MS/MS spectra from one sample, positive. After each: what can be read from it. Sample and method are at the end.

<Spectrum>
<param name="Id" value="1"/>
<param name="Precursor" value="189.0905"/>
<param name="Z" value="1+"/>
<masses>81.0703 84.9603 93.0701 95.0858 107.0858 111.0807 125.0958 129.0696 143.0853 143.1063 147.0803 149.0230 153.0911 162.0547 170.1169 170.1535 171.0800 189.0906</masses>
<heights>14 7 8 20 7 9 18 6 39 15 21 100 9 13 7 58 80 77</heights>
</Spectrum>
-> Composition C12H13O2+; not identified further. RT = 456 s

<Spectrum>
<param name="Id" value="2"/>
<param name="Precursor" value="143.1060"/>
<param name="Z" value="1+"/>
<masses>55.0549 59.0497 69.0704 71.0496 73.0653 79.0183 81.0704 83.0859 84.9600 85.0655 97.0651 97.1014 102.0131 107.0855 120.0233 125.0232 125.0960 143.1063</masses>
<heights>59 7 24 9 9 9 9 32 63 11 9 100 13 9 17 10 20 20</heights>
<ion>"C4H7+ (loss of C4H8O2)" "C3H7O+ (loss of C5H8O)" "C5H9+ (loss of C3H6O2)" "C4H7O+ (loss of C4H8O)" "C4H9O+ (loss of C4H6O)" "" "C6H9+ (loss of C2H6O2)" "C6H11+ (loss of C2H4O2)" "" "C5H9O+ (loss of C3H6O)" "C6H9O+ (loss of C2H6O)" "C7H13+ (loss of CH2O2)" "" "C8H11+ (loss of 2 H2O)" "" "" "C8H13O+ (loss of H2O)" "C8H15O2+ precursor"</ion>
</Spectrum>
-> C8H15O2+; most likely C8H14O2 as [M+H]+. No structure assigned. Estimated probability 0.88. RT = 457 s

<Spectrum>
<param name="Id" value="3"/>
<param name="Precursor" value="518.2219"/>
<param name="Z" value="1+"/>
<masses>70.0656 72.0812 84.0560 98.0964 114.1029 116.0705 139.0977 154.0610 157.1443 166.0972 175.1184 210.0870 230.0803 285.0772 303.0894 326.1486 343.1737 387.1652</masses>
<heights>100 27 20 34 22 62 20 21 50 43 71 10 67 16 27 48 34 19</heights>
<ion>"C4H8N+" "C4H10N+" "" "C6H12N+" "" "C5H10NO2+" "" "" "" "" "" "" "C13H12NO3+" "" "" "" "C17H27O7+" "C18H27O9+"</ion>
</Spectrum>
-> Ion formula probably C23H36NO12+. Another ion of the same compound would help confirm this. Estimated probability 0.51. RT = 457 s

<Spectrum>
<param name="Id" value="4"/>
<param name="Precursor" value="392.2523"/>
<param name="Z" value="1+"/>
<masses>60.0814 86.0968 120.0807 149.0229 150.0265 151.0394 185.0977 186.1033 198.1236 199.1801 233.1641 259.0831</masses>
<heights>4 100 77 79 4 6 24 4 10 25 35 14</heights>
<ion>"C3H10N+" "C5H12N+" "C8H10N+" "C8H5O3+" "" "C8H7O3+" "" "" "C9H16N3O2+" "C11H23N2O+" "C14H21N2O+" ""</ion>
</Spectrum>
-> Tentatively Leu-Phe-Ile, CCC(C)C(NC(=O)C(Cc1ccccc1)NC(=O)C(N)CC(C)C)C(=O)O or a related isomer (C21H33N3O4, [M+H]+). Estimated probability 0.52. RT = 457 s.
Ranked candidates for C21H33N3O4 [M+H]+: Ile-Phe-Ile, CCC(C)C(N)C(=O)NC(Cc1ccccc1)C(=O)NC(C(=O)O)C(C)CC: 0.09; Leu-Phe-Ile, CCC(C)C(NC(=O)C(Cc1ccccc1)NC(=O)C(N)CC(C)C)C(=O)O: 0.07; Leu-Phe-Leu, CC(C)CC(N)C(=O)NC(Cc1ccccc1)C(=O)NC(CC(C)C)C(=O)O: 0.05; Ile-Phe-Leu, CCC(C)C(N)C(=O)NC(Cc1ccccc1)C(=O)NC(CC(C)C)C(=O)O: 0.03; something else: 0.76

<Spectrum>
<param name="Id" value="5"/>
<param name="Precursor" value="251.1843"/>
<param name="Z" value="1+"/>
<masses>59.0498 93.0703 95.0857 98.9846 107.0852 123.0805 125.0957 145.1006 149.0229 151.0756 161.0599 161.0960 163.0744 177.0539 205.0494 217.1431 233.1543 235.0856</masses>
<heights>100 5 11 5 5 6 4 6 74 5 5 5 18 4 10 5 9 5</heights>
<ion>"C3H7O+" "C7H9+" "C7H11+" "" "C8H11+" "C8H11O+" "C8H13O+" "" "" "" "" "" "" "" "" "C11H21O4+ (loss of CH6O)" "" ""</ion>
</Spectrum>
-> Ion formula probably C12H27O5+. Estimated probability 0.59. RT = 457 s.
Ranked candidates for C12H26O5 [M+H]+: Tetrapropylene glycol, CC(O)COC(C)COC(C)COC(C)CO: 0.31; CC(O)COC(C)COCC(C)OCC(C)O: 0.05; something else: 0.64

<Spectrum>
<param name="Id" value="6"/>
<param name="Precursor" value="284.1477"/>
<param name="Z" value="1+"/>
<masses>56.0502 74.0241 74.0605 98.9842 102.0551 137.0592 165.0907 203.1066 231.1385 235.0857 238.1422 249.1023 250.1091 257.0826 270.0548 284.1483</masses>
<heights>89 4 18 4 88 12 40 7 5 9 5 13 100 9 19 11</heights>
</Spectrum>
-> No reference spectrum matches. No confident formula. Low-mass fragments fit 102.0551 C4H8NO2+, 74.0605 C3H8NO+. RT = 457 s

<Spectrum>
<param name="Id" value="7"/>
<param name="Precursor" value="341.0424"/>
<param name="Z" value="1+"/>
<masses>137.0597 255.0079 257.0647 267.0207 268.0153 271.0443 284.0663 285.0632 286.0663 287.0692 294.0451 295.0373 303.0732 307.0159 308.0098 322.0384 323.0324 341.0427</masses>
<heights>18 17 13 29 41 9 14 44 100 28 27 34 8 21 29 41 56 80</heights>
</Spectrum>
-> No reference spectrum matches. No confident formula. Neutral losses: H2O to 323.0324, CH2O2 to 295.0373. RT = 458 s

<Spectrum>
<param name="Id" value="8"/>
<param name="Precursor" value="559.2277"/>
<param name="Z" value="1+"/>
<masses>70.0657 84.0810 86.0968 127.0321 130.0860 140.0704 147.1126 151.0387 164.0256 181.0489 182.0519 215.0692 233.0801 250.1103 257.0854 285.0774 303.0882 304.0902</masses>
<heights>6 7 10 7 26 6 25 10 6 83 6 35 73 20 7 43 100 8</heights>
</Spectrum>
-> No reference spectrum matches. Candidate ion formulas, none certain: C28H35N2O10+, score 0.13. Low-mass fragments fit 147.1126 C6H15N2O2+, 140.0704 C7H10NO2+, 130.0860 C6H12NO2+, 86.0968 C5H12N+, 84.0810 C5H10N+, 70.0657 C4H8N+. RT = 458 s

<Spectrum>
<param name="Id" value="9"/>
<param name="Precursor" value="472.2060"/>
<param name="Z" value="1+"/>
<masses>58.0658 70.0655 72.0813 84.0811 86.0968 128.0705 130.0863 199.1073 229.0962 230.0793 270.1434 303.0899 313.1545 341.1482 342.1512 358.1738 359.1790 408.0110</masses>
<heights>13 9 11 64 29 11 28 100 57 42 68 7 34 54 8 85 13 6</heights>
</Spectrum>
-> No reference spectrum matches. No confident formula. Low-mass fragments fit 130.0863 C6H12NO2+, 128.0705 C6H10NO2+, 86.0968 C5H12N+, 84.0811 C5H10N+, 72.0813 C4H10N+, 70.0655 C4H8N+, 58.0658 C3H8N+. Possible markers: 86.0968 (leucine or isoleucine immonium), 84.0811 (lysine or pipecolate immonium). RT = 458 s

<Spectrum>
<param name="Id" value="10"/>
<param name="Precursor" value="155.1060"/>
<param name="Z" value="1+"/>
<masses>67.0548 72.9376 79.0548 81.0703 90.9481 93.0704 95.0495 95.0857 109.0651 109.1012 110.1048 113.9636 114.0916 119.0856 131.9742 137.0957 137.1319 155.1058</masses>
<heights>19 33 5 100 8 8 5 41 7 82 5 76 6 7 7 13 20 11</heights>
<ion>"C5H7+ (loss of C4H8O2)" "" "C6H7+ (loss of C3H8O2)" "C6H9+ (loss of C3H6O2)" "" "C7H9+ (loss of C2H6O2)" "C6H7O+ (loss of C3H8O)" "C7H11+ (loss of C2H4O2)" "C7H9O+ (loss of C2H6O)" "C8H13+ (loss of CH2O2)" "" "" "" "C9H11+ (loss of 2 H2O)" "" "C9H13O+ (loss of H2O)" "" "C9H15O2+ precursor"</ion>
</Spectrum>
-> C9H15O2+; most likely C9H14O2 as [M+H]+. No structure assigned. Estimated probability 0.89. RT = 459 s.
Ranked candidates for C9H14O2 [M+H]+: 3-ethyl-2-ethylidenepentanedial, CC=C(C=O)C(CC)CC=O: 0.06; 5,5-dimethyl-3-methylideneoxepan-2-one, C=C1CC(C)(C)CCOC1=O: 0.03; 3-methylidene-4-propan-2-yloxan-2-one, C=C1C(=O)OCCC1C(C)C: 0.03; something else: 0.88

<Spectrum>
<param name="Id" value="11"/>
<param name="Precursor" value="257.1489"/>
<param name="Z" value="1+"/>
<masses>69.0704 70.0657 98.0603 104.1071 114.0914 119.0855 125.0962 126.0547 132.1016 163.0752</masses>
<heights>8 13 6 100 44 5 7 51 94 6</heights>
<ion>"C5H9+" "C4H8N+" "C5H8NO+" "C5H14NO+" "C6H12NO+" "C9H11+" "C8H13O+" "C6H8NO2+" "C6H14NO2+" "C10H11O2+ (loss of C2H10N2O2)"</ion>
</Spectrum>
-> [M+NH4]+ of C12H17NO4; best candidate, uncertain: N-[1-(4-methoxy-6-oxopyran-2-yl)-2-methylpropyl]acetamide, COc1cc(C(NC(C)=O)C(C)C)oc(=O)c1. This scan alone may not settle the call. Estimated probability 0.66. RT = 459 s.
Ranked candidates for C12H17NO4 [M+NH4]+: N-[1-(4-methoxy-6-oxopyran-2-yl)-2-methylpropyl]acetamide, COc1cc(C(NC(C)=O)C(C)C)oc(=O)c1: 0.66; something else: 0.34

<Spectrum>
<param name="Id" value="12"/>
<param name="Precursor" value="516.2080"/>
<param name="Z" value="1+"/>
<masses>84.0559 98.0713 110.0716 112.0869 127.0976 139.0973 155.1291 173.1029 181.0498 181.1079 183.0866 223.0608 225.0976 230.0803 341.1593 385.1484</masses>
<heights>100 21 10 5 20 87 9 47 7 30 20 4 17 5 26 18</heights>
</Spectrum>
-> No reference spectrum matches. No confident formula. Low-mass fragments fit 173.1029 C6H13N4O2+, 155.1291 C7H15N4+, 139.0973 C6H11N4+, 127.0976 C5H11N4+, 98.0713 C4H8N3+. RT = 460 s

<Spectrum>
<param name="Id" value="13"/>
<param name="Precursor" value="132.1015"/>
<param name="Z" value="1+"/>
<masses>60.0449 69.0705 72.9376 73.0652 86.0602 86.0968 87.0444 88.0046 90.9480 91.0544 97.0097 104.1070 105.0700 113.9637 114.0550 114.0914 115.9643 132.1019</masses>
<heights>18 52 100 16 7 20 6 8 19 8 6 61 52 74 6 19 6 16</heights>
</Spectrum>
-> C6H14NO2+; most likely C6H13NO2 as [M+H]+. No structure assigned. Much of the strong signal is not assigned to this ion. RT = 460 s

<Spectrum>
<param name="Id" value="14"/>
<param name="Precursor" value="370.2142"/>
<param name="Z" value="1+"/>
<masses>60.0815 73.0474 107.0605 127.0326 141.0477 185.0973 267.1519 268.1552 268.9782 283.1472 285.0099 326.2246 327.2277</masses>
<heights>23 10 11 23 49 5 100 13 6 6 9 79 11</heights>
<ion>"C3H10N+" "" "C6H7N2+" "C5H7N2S+" "C6H9N2S+" "" "C14H23N2OS+" "" "" "C14H23N2O2S+ (loss of C4H9NO)" "" "C17H32N3OS+ (loss of CO2)" ""</ion>
</Spectrum>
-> Ion formula probably C18H32N3O3S+. Estimated probability 0.63. RT = 461 s

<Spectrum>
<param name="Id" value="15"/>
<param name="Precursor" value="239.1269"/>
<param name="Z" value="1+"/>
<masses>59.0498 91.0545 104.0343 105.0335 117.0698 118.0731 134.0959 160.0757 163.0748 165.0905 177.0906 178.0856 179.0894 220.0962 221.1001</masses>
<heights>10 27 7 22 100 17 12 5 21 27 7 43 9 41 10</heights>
<ion>"C3H7O+" "C7H7+" "" "C7H5O+" "C9H9+" "" "" "" "C10H11O2+ (loss of C3H8O2)" "C10H13O2+ (loss of C3H6O2)" "C11H13O2+ (loss of C2H6O2)" "" "" "" ""</ion>
</Spectrum>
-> C13H19O4+; most likely C13H18O4 as [M+H]+. No structure assigned. Estimated probability 0.82. RT = 461 s

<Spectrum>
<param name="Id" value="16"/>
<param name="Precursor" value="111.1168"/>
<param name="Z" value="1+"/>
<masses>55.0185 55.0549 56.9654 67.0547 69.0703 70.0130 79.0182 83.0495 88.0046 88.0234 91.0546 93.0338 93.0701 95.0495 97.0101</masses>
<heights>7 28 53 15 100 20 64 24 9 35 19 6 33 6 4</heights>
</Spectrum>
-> Composition C8H15+; not identified further. This scan alone may not settle the call. RT = 461 s

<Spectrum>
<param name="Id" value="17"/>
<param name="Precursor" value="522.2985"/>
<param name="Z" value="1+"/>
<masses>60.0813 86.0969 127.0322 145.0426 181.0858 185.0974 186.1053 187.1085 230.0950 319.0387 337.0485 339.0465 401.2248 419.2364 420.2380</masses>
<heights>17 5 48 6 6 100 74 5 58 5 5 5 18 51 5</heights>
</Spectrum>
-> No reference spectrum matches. Candidate ion formulas, none certain: C27H44N3O5S+, score 0.15. Low-mass fragments fit 86.0969 C5H12N+, 60.0813 C3H10N+. RT = 462 s

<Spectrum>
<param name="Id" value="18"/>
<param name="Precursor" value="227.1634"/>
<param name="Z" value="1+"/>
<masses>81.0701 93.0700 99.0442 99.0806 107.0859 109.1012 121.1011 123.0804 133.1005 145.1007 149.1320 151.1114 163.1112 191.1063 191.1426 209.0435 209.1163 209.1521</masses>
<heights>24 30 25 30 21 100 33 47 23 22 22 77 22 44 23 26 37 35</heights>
<ion>"C6H9+" "C7H9+" "C5H7O2+" "C6H11O+" "C8H11+" "C8H13+" "C9H13+" "C8H11O+" "C10H13+ (loss of C3H10O3)" "C11H13+ (loss of C2H10O3)" "C11H17+ (loss of C2H6O3)" "C10H15O+ (loss of C3H8O2)" "C11H15O+ (loss of C2H8O2)" "" "C13H19O+ (loss of 2 H2O)" "" "" ""</ion>
</Spectrum>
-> C13H23O3+; most likely C13H22O3 as [M+H]+. No structure assigned. Estimated probability 0.85. RT = 462 s.
Ranked candidates for C13H22O3 [M+H]+: 6,6-dimethyl-2,5,10-undecanetrione, CC(=O)CCCC(C)(C)C(=O)CCC(C)=O: 0.18; something else: 0.82

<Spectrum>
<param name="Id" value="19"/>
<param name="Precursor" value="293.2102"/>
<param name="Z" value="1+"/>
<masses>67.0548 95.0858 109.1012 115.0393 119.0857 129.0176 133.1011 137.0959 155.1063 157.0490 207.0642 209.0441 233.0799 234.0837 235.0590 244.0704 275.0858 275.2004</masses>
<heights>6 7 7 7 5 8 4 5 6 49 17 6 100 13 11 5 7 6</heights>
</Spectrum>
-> Ion formula probably C18H29O3+. Possibly formed in the source. Much of the strong signal is not assigned to this ion. RT = 463 s

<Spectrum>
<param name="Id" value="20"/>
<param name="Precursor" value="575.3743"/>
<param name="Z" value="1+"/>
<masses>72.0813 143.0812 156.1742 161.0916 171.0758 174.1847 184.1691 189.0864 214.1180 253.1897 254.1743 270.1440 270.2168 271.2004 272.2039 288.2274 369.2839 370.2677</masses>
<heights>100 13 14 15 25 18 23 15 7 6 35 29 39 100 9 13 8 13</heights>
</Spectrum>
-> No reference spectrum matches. Candidate ion formulas, none certain: C26H51N6O8+, score 0.55. Top candidate: [M+H]+ of C26H50N6O8. Assuming C26H51N6O8+: fragment formulas: 288.2274 C14H30N3O3+, 270.2168 C14H28N3O2+, 270.1440 C12H20N3O4+, 254.1743 C14H24NO3+, 214.1180 C9H16N3O3+, 189.0864 C7H13N2O4+, 184.1691 C11H22NO+, 174.1847 C10H24NO+, 171.0758 C7H11N2O3+, 161.0916 C6H13N2O3+, 156.1742 C10H22N+, 143.0812 C6H11N2O2+, 72.0813 C4H10N+. RT = 463 s

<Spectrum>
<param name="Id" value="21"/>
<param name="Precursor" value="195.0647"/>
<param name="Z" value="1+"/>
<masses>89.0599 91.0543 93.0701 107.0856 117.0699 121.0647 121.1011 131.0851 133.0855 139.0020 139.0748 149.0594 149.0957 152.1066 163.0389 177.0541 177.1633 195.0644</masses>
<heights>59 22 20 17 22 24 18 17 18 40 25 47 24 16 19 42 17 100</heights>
<ion>"" "C7H7+" "C7H9+" "C8H11+ (loss of C2O4)" "C9H9+ (loss of CH2O4)" "C8H9O+ (loss of C2H2O3)" "" "" "" "" "C8H11O2+ (loss of C2O2)" "C9H9O2+ (loss of CH2O2)" "" "" "C9H7O3+ (loss of CH4O)" "C10H9O3+ (loss of H2O)" "" "C10H11O4+ precursor"</ion>
</Spectrum>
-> C10H11O4+; most likely C10H10O4 as [M+H]+. No structure assigned. Estimated probability 0.80. RT = 463 s

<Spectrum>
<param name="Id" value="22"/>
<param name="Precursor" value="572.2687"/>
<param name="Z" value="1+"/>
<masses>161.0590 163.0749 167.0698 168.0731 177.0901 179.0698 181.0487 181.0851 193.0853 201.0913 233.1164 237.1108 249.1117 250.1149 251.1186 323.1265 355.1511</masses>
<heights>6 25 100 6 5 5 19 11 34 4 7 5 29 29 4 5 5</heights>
<ion>"C10H9O2+" "C10H11O2+" "C9H11O3+" "" "C11H13O2+" "C10H11O3+" "C9H9O4+" "C10H13O3+" "C11H13O3+" "C13H13O2+" "C14H17O3+" "" "C14H17O4+" "" "" "" ""</ion>
</Spectrum>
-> Tentatively Ssioriside, COc1cc(CC(CO)C(COC2OCC(O)C(O)C2O)Cc2cc(OC)c(O)c(OC)c2)cc(OC)c1O or a related isomer (C27H38O12, [M+NH4]+). Likely class: Lignan glycosides. Estimated probability 0.65. RT = 464 s.
Ranked candidates for C27H38O12 [M+NH4]+: Ssioriside, COc1cc(CC(CO)C(COC2OCC(O)C(O)C2O)Cc2cc(OC)c(O)c(OC)c2)cc(OC)c1O: 0.65; something else: 0.35

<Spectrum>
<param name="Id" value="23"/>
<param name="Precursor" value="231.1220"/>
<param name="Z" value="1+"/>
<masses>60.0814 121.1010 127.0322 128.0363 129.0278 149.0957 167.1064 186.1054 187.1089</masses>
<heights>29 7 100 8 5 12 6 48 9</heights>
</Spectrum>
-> Composition C11H19O5+; not identified further. This scan alone may not settle the call. Much of the strong signal is not assigned to this ion. RT = 464 s

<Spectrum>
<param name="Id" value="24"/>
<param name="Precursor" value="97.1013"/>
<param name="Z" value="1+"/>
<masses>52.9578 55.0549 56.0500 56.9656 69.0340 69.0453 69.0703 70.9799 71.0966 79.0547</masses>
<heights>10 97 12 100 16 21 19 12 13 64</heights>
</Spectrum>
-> Composition C7H13+; not identified further. Possibly formed in the source. RT = 465 s

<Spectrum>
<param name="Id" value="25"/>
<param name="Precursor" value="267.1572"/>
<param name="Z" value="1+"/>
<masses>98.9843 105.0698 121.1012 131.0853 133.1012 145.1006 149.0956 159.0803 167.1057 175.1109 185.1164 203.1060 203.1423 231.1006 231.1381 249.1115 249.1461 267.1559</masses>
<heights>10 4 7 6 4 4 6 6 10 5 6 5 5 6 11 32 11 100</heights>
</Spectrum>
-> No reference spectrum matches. No confident formula. Neutral losses: H2O to 249.1461, CH2O2 + H2O to 203.1423, C6H10O4 to 121.1012. Low-mass fragments fit 145.1006 C11H13+, 133.1012 C10H13+, 131.0853 C10H11+, 121.1012 C9H13+, 105.0698 C8H9+. RT = 465 s

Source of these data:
Listed for the study as a whole: Bacteria, Fungi
MS platform: Q Exactive Plus
Study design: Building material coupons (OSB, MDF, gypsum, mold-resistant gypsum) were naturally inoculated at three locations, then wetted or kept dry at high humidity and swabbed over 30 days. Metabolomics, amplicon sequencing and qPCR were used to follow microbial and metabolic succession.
Material: building material coupon swab
Setting: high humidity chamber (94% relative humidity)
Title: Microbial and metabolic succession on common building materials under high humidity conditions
